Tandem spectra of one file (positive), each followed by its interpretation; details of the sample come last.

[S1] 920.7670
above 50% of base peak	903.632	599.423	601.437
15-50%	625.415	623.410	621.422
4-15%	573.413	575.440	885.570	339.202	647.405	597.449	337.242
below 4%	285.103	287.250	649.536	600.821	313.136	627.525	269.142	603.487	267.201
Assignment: Ion formula probably C59H102NO6+. Eluted at 26.8 min.

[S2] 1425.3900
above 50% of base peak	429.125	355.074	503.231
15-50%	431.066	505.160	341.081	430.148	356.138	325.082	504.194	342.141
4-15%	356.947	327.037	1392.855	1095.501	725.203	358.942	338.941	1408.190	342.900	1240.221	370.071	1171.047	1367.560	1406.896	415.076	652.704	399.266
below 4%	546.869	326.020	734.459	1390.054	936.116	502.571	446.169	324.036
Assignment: Likely siloxane background ion. This scan alone may not settle the call. Eluted at 26.8 min.

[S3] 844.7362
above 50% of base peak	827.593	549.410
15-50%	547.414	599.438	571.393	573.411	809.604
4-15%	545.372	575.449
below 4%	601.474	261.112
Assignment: Ion formula probably C53H98NO6+. Much of the strong signal is not assigned to this ion. Eluted at 26.8 min.

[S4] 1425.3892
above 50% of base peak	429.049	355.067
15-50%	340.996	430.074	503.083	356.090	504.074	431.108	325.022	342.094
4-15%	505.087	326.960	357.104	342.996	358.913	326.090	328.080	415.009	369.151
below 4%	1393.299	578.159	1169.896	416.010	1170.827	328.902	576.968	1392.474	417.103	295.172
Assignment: Likely siloxane background ion. This scan alone may not settle the call. Eluted at 26.6 min.

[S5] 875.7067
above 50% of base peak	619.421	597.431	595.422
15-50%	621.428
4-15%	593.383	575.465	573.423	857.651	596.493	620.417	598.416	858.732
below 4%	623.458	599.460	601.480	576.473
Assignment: Ion formula C55H96NaO6+; adduct and structure open. This scan alone may not settle the call. Much of the strong signal is not assigned to this ion. Eluted at 26.8 min.

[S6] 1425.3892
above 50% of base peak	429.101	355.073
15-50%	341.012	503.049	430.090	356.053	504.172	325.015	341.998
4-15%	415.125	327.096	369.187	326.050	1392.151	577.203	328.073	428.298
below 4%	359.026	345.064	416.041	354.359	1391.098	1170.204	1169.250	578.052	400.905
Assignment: Likely siloxane background ion. This scan alone may not settle the call. Eluted at 26.6 min.

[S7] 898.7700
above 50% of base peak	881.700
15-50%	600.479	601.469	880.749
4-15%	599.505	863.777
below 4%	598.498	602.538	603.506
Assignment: Ion formula probably C57H102NO6+. What was isolated is the M+2 isotope of that ion. Eluted at 26.7 min.

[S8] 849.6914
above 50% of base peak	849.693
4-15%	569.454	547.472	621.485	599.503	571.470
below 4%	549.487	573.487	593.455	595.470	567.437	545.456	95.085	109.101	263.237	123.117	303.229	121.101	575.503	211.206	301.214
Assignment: Ion formula probably C53H94NaO6+. Eluted at 26.7 min.
Peak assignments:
- 849.693: C53H94NaO6+ (precursor)
- 621.485: C39H66NaO4+
- 593.455: C37H62NaO4+
- 575.503: C37H67O4+
- 573.487: C37H65O4+
- 567.437: C35H60NaO4+
- 549.487: C35H65O4+
- 547.472: C35H63O4+
- 545.456: C35H61O4+
- 303.229: C18H32NaO2+
- 301.214: C18H30NaO2+
- 263.237: C18H31O+
- 211.206: C14H27O+
- 123.117: C9H15+
- 121.101: C9H13+
- 109.101: C8H13+
- 95.085: C7H11+

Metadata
Organism or sample type: Homo sapiens
Instrument: LTQ Velos ETD
Material: blood plasma
Method: LC-MS/MS lipidomics, positive mode
Clinical group: undiagnosed disease network participant (proband or relative)
Data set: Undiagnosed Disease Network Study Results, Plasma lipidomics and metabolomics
